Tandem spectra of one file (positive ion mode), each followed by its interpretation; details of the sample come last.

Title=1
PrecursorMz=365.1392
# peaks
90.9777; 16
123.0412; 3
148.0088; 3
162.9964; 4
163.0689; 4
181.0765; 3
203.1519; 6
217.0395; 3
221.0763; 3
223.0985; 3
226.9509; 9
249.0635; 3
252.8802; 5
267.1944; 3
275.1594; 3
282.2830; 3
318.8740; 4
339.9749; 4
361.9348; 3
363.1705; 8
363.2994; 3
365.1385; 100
Best ion formula, uncertain: C20H22NaO5+. A better scan would help confirm this. tR 9.4 min.

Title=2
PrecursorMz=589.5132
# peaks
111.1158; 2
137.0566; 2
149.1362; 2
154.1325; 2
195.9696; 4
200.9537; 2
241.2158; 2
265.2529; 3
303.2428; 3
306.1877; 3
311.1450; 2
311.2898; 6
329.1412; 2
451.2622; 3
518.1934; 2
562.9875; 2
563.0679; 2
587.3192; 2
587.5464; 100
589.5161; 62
Best ion formula, uncertain: C36H70NaO4+. Another ion of the same compound would help confirm this. Some main peaks are unassigned, so the spectrum may be mixed. tR 9.4 min.

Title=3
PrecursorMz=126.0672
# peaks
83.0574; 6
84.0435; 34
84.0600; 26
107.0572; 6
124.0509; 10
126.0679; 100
Tentatively 2-amino-4-hydroxy-6-methylpyrimidine, Cc1cc(O)nc(N)n1 (C5H7N3O, [M+H]+). tR 9.5 min.

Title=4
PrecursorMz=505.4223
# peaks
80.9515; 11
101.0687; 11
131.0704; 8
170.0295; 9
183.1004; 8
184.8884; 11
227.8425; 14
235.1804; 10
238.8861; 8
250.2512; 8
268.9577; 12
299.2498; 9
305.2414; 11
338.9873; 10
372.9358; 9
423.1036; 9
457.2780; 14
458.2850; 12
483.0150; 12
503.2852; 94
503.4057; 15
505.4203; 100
Best ion formula, uncertain: C30H58NaO4+. Another ion of the same compound would help confirm this. tR 9.4 min.

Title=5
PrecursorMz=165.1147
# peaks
81.0423; 3
83.0581; 6
84.0443; 2
92.9817; 2
96.0667; 2
107.0613; 7 <C6H7N2+ (loss of C2H6N2)>
120.0766; 3
123.0738; 3
123.0909; 9 <C7H11N2+ (loss of CH2N2)>
124.0652; 7
124.0864; 100 <C6H10N3+ (loss of C2H3N)>
124.1120; 4
125.0707; 11
148.0889; 27
149.0779; 3
165.1115; 65 <C8H13N4+ (precursor)>
Ion formula C8H13N4+; adduct and structure open. A better scan would help confirm this. tR 9.3 min.

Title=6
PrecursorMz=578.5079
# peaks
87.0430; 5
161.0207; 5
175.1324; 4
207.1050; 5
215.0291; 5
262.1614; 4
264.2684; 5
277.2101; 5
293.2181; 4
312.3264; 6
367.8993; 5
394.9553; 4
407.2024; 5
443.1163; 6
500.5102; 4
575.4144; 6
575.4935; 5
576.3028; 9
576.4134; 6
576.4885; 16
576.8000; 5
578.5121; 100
Ion formula C34H69NNaO4+; adduct and structure open. Another ion of the same compound would help confirm this. tR 9.3 min.

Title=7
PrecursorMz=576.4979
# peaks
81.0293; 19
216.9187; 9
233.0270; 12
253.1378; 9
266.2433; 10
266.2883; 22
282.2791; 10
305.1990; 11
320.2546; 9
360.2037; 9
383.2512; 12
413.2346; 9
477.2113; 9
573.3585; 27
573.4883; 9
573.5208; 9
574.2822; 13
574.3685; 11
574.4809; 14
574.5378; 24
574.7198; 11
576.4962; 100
Ion formula C34H67NNaO4+; adduct and structure open. Another ion of the same compound would help confirm this. tR 9.4 min.

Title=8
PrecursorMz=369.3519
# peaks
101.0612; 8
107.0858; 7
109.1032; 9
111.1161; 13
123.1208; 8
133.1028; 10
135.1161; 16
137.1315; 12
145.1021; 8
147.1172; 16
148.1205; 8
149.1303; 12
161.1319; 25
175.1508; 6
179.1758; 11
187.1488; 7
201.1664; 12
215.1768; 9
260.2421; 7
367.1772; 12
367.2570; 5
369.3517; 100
Ion formula C27H45+; adduct and structure open. tR 9.5 min.

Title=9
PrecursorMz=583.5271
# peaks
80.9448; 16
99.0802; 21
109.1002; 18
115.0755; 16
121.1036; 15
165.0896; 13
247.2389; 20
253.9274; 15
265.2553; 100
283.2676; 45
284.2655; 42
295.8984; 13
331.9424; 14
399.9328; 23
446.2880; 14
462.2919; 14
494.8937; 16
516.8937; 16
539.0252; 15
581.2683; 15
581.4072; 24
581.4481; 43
Best ion formula, uncertain: C36H71O5+. A better scan would help confirm this. tR 9.3 min.

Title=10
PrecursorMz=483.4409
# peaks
83.0857; 6 <C6H11+>
85.1009; 10 <C6H13+>
95.0835; 7
97.1009; 6 <C7H13+>
111.1192; 7
135.1171; 9 <C10H15+>
149.1351; 10
151.1473; 10 <C11H19+>
167.1426; 6 <C11H19O+>
183.1732; 23 <C12H23O+>
201.1849; 32 <C12H25O2+>
213.1815; 10
219.1987; 9
237.2195; 6 <C16H29O+>
247.2415; 23 <C18H31+>
248.2460; 13
265.2521; 100 <C18H33O+>
266.2552; 23
283.2625; 40 <C18H35O2+>
284.2672; 6
447.4203; 19 <C30H55O2+ (loss of 2 H2O)>
465.4337; 15 <C30H57O3+ (loss of H2O)>
[M+H]+ of C30H58O4; a weak lead is 12-dodecanoyloxyoctadecanoic acid, CCCCCCCCCCCC(=O)OC(CCCCCC)CCCCCCCCCCC(=O)O or something close to it. tR 9.5 min.
Candidates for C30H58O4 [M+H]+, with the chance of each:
- FAHFA 30:0, CCCCCCCCCCCC(=O)OC(CCCCCCCCC)CCCCCCCC(=O)O: 0.10
- 12-dodecanoyloxyoctadecanoic acid, CCCCCCCCCCCC(=O)OC(CCCCCC)CCCCCCCCCCC(=O)O: 0.10
- 10-dodecanoyloxyoctadecanoic acid, CCCCCCCCCCCC(=O)OC(CCCCCCCC)CCCCCCCCC(=O)O: 0.04
- none of these: 0.76

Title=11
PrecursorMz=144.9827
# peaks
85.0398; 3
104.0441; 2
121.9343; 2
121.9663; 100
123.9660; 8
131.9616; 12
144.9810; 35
Likely inorganic or metal-containing ion. tR 9.4 min.

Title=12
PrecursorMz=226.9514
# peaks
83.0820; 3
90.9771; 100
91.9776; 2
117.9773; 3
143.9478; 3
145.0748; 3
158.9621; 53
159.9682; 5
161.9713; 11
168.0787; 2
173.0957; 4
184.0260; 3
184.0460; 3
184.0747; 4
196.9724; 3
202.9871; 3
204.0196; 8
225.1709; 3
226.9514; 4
Probably not a sample metabolite as such: salt cluster ion, C3HO4F3Na3+. tR 9.5 min.

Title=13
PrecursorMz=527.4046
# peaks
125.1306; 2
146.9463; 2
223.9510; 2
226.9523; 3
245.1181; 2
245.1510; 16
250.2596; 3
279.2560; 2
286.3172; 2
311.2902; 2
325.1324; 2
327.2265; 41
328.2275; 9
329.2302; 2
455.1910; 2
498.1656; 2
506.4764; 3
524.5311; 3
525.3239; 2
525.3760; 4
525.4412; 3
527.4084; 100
Formula candidates: C29H55N2O6+ (score 0.12, explains 49%). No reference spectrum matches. tR 9.5 min.

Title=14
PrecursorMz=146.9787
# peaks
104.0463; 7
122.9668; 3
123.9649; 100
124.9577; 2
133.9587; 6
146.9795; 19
Likely inorganic or metal-containing ion. tR 9.4 min.

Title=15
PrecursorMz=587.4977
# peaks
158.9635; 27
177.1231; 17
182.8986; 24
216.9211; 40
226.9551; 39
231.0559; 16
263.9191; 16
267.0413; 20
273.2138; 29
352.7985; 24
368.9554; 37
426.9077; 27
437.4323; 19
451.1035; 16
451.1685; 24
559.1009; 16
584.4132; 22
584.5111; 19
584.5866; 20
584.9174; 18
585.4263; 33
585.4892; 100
Best ion formula, uncertain: C36H68NaO4+. A better scan would help confirm this. tR 9.3 min.

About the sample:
Source: Homo sapiens
Instrument: impact
Sample: material: feces; method: C18 reverse phase, ESI positive, Maxis Impact HD; clinical group: healthy; extract: ethanol-water (9:1); time: day 6
Study: Malawi Legume Study
Keywords: Stool, metabolomics
Repository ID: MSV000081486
